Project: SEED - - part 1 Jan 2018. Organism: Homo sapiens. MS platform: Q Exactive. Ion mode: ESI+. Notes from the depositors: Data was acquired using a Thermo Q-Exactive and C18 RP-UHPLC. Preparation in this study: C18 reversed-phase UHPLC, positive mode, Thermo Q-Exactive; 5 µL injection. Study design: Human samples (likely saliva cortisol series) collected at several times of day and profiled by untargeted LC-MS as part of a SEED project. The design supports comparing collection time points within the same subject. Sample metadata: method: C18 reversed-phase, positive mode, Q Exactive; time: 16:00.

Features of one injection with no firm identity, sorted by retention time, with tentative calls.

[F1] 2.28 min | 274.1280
[70.065, 60] [C4H8N+]
[79.054, 43] [C6H7+]
[84.960, 57]
[104.034, 91] [C3H6NO3+]
[107.086, 196] [C8H11+]
[109.101, 212] [C8H13+]
[125.097, 55] [C8H13O+]
[130.050, 327] [C5H8NO3+]
[135.080, 95] [C9H11O+]
[152.107, 1000] [C9H14NO+]
[153.091, 276] [C9H13O2+]
[158.044, 71] [C6H8NO4+]
[170.117, 92] [C9H16NO2+]
[176.938, 50]
[178.086, 62] [C10H12NO2+ (C2H8O4 lost)]
[192.103, 67] [C11H14NO2+ (CH6O4 lost)]
[196.096, 105] [C10H14NO3+ (C2H6O3 lost)]
[220.096, 647] [C12H14NO3+ (3 H2O lost)]
[232.928, 228]
[238.108, 313] [C12H16NO4+ (2 H2O lost)]
[250.938, 165]
[266.117, 44]
Result: Ion formula probably C12H20NO6+.
Possible structures (probability): Mycosporine-GABA, COC1=C(NCCCC(=O)O)CC(O)(CO)CC1=O as [M+H]+, p=17%; CC12CCC(C(=O)OCC(=O)O)(OC1=O)C2(C)C as [M+NH4]+, p=6%; something else, p=77%

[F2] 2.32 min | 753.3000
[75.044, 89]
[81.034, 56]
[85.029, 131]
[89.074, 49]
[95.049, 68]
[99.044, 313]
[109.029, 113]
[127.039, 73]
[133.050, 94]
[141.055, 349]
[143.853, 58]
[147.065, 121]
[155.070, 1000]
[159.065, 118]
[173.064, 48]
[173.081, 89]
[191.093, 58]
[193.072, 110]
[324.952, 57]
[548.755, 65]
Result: Fragments with one fitting formula: 159.065 C7H11O4+, 155.070 C8H11O3+, 141.055 C7H9O3+, 133.050 C5H9O4+, 127.039 C6H7O3+, 109.029 C6H5O2+, 99.044 C5H7O2+, 95.049 C6H7O+, 85.029 C4H5O2+, 81.034 C5H5O+, 75.044 C3H7O2+. No confident formula. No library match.

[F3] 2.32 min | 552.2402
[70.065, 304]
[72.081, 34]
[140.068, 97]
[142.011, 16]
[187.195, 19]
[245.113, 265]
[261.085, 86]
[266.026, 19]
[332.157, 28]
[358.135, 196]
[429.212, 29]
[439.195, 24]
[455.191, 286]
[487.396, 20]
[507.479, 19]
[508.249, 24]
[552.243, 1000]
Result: Fragments with one fitting formula: 72.081 C4H10N+, 70.065 C4H8N+. Tentative formulas, best first: C22H38N3O13+, score 0.19. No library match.

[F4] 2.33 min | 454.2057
[70.065, 109] [C4H8N+]
[72.081, 26] [C4H10N+]
[85.922, 16]
[116.071, 26] [C5H10NO2+]
[126.055, 28] [C6H8NO2+]
[149.060, 21] [C9H9O2+]
[241.039, 72]
[259.049, 95]
[260.100, 203] [C11H15N3NaO3+]
[300.375, 19]
[357.153, 376] [C16H22N4NaO4+ (C5H7NO lost)]
[358.158, 23]
[407.100, 27]
[408.107, 24]
[454.206, 1000] [C21H29N5NaO5+ (precursor)]
Result: C21H29N5NaO5+; most likely C21H29N5O5 as [M+Na]+. No structure assigned.
Possible structures for C21H29N5O5 [M+Na]+ (probability): NC(=O)CNC(=O)C(Cc1ccc(O)cc1)NC(=O)C1CCCN1C(=O)C1CCCN1 (in silico), p=15%; something else, p=85%

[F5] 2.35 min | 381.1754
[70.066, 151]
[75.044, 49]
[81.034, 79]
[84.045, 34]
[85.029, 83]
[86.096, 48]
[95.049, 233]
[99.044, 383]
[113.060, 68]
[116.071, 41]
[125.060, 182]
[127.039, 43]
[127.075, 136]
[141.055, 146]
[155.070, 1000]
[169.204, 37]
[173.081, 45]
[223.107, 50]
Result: Fragments with one fitting formula: 155.070 C8H11O3+, 141.055 C7H9O3+, 127.075 C7H11O2+, 125.060 C7H9O2+, 113.060 C6H9O2+, 99.044 C5H7O2+, 95.049 C6H7O+, 85.029 C4H5O2+, 81.034 C5H5O+, 70.066 C4H8N+. No confident formula. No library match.

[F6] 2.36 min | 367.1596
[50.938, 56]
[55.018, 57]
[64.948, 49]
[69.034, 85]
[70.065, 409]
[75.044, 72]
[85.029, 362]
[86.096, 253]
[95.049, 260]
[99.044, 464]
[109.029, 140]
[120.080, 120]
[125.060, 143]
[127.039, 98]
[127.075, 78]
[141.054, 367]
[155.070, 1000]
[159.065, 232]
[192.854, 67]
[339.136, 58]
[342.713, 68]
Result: Fragments with one fitting formula: 155.070 C8H11O3+, 141.054 C7H9O3+, 127.075 C7H11O2+, 127.039 C6H7O3+, 125.060 C7H9O2+, 120.080 C8H10N+, 109.029 C6H5O2+, 99.044 C5H7O2+, 95.049 C6H7O+, 86.096 C5H12N+, 85.029 C4H5O2+, 75.044 C3H7O2+, 70.065 C4H8N+, 69.034 C4H5O+, 55.018 C3H3O+. No confident formula. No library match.

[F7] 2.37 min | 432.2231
[62.073, 36]
[70.066, 712] [C4H8N+]
[72.081, 49] [C4H10N+]
[86.097, 63] [C5H12N+]
[87.044, 179] [C4H7O2+]
[89.060, 54]
[95.060, 98] [C5H7N2+]
[116.071, 95] [C5H10NO2+]
[141.967, 44]
[168.886, 45]
[171.983, 42]
[192.113, 1000] [C10H14N3O+]
[213.123, 361] [C10H17N2O3+]
[220.108, 735] [C11H14N3O2+]
[221.108, 56] [C15H13N2+]
[262.291, 50]
[283.914, 55]
[359.135, 62] [C17H19N4O5+ (C4H11N lost)]
Result: C21H30N5O5+; most likely C21H29N5O5 as [M+H]+. No structure assigned.

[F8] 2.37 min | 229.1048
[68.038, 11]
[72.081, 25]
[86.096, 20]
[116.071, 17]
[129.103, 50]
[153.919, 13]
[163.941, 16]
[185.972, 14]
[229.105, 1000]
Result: Fragments with one fitting formula: 86.096 C5H12N+, 72.081 C4H10N+. No confident formula. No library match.

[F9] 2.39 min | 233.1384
[84.960, 128]
[85.084, 26]
[89.060, 1000] [C4H9O2+]
[127.075, 437] [C7H11O2+]
[130.057, 29]
[133.086, 493] [C6H13O3+]
[147.914, 35]
[210.950, 47]
[228.961, 41]
[233.138, 56] [C11H21O5+ (precursor)]
Result: C11H21O5+; most likely C11H20O5 as [M+H]+. No structure assigned.
Possible structures for C11H20O5 [M+H]+ (probability): 2-[2-[2-(2-prop-2-ynoxyethoxy)ethoxy]ethoxy]ethanol, C#CCOCCOCCOCCOCCO, p=21%; 2-[2-(2-hydroxyethoxy)ethoxy]ethyl 2-methylbut-2-enoate, CC=C(C)C(=O)OCCOCCOCCO, p=3%; 2-[2-(2-hydroxyethoxy)ethoxy]ethyl 3-methylbut-2-enoate, CC(C)=CC(=O)OCCOCCOCCO, p=3%; something else, p=73%

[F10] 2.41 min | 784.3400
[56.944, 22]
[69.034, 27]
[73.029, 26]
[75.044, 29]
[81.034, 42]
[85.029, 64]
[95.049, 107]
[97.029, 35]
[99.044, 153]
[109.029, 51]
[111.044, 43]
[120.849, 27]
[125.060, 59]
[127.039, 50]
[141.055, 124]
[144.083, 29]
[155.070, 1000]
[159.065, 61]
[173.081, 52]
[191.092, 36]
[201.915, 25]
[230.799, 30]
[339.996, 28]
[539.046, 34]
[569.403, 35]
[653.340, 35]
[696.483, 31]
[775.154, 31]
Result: Fragments with one fitting formula: 155.070 C8H11O3+, 141.055 C7H9O3+, 127.039 C6H7O3+, 125.060 C7H9O2+, 109.029 C6H5O2+, 99.044 C5H7O2+, 95.049 C6H7O+, 85.029 C4H5O2+. No confident formula. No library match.

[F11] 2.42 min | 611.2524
[66.078, 70]
[70.065, 257] [C4H8N+]
[129.102, 100] [C6H13N2O+]
[403.158, 272]
[537.216, 266] [C28H33N4O5S+ (C3H6O2 lost)]
[552.786, 100]
[611.253, 1000] [C31H39N4O7S+ (precursor)]
Result: Likely CC(NC(=O)CCC(=O)O)C(=O)NC(C)C(=O)N1CCCC1C(=O)NC(Cc1ccccc1)C(=O)SCc1ccccc1 or a close isomer (C31H38N4O7S, [M+H]+).
Possible structures for C31H38N4O7S [M+H]+ (probability): CC(NC(=O)CCC(=O)O)C(=O)NC(C)C(=O)N1CCCC1C(=O)NC(Cc1ccccc1)C(=O)SCc1ccccc1, p=72%; something else, p=28%

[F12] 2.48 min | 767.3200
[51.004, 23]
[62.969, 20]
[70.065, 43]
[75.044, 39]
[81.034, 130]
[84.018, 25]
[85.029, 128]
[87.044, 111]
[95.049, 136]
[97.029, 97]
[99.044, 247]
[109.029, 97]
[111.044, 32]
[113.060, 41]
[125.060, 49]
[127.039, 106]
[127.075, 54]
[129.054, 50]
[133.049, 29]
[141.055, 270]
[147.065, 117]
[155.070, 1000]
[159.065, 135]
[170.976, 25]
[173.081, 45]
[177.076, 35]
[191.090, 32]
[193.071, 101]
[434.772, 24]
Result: Fragments with one fitting formula: 155.070 C8H11O3+, 147.065 C6H11O4+, 141.055 C7H9O3+, 127.075 C7H11O2+, 127.039 C6H7O3+, 109.029 C6H5O2+, 99.044 C5H7O2+, 97.029 C5H5O2+, 95.049 C6H7O+, 87.044 C4H7O2+, 85.029 C4H5O2+, 81.034 C5H5O+. No confident formula. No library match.

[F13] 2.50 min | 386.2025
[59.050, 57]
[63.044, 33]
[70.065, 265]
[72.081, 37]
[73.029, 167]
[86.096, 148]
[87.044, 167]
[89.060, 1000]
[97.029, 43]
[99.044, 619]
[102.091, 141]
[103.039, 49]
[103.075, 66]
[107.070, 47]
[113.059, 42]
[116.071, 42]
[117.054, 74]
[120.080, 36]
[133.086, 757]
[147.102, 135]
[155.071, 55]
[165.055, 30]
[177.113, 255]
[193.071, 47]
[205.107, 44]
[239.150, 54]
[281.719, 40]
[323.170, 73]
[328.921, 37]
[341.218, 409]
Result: Fragments with one fitting formula: 147.102 C7H15O3+, 133.086 C6H13O3+, 117.054 C5H9O3+, 103.075 C5H11O2+, 102.091 C5H12NO+, 99.044 C5H7O2+, 89.060 C4H9O2+, 87.044 C4H7O2+, 86.096 C5H12N+, 73.029 C3H5O2+, 70.065 C4H8N+, 59.050 C3H7O+. Tentative formulas, best first: C15H32NO10+, score 0.48; C16H36NO5S2+, score 0.18. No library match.

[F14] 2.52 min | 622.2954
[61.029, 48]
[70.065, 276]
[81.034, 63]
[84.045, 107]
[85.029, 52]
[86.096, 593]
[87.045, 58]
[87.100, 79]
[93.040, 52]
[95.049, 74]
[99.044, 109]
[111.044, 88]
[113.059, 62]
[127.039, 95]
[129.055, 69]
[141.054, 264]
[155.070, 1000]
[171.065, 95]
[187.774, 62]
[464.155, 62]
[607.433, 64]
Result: Fragments with one fitting formula: 171.065 C8H11O4+, 155.070 C8H11O3+, 141.054 C7H9O3+, 129.055 C6H9O3+, 127.039 C6H7O3+, 111.044 C6H7O2+, 99.044 C5H7O2+, 95.049 C6H7O+, 87.045 C4H7O2+, 86.096 C5H12N+, 85.029 C4H5O2+, 84.045 C4H6NO+, 81.034 C5H5O+, 70.065 C4H8N+. No confident formula. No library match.

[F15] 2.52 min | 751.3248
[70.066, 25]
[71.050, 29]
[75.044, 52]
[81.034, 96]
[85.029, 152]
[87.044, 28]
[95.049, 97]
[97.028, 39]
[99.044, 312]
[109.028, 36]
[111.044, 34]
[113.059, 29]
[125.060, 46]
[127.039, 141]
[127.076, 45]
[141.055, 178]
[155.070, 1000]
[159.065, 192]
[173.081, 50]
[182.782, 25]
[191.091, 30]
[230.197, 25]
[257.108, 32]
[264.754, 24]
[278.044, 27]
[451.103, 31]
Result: Fragments with one fitting formula: 159.065 C7H11O4+, 155.070 C8H11O3+, 141.055 C7H9O3+, 127.039 C6H7O3+, 99.044 C5H7O2+, 95.049 C6H7O+, 85.029 C4H5O2+, 81.034 C5H5O+, 75.044 C3H7O2+. Tentative formulas, best first: C48H47O8+, score 0.36. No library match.

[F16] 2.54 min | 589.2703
[59.050, 22]
[70.065, 69]
[75.044, 38]
[81.034, 100] [C5H5O+]
[85.029, 40]
[86.097, 80]
[95.049, 158] [C6H7O+]
[99.044, 203] [C5H7O2+]
[109.029, 65] [C6H5O2+]
[111.044, 32]
[125.060, 80] [C7H9O2+]
[127.075, 81] [C7H11O2+]
[141.055, 100] [C7H9O3+]
[155.070, 1000] [C8H11O3+]
[159.065, 26]
[173.081, 68] [C8H13O4+]
[191.091, 34]
[200.140, 32]
Result: [M+H]+ of C24H44O16; a weak lead is COCC1OC(OC2C(COC)OC(OC3C(COC)OC(O)C(OC)C3O)C(OC)C2O)C(OC)C(O)C1O or something close to it. Likely class: Organooxygen compounds.
Possible structures for C24H44O16 [M+H]+ (probability): COCC1OC(OC2C(COC)OC(OC3C(COC)OC(O)C(OC)C3O)C(OC)C2O)C(OC)C(O)C1O, p=35%; COCC1OC(OC2C(COC)OC(OC3C(COC)OC(O)C(O)C3OC)C(O)C2OC)C(O)C(OC)C1O, p=4%; something else, p=61%
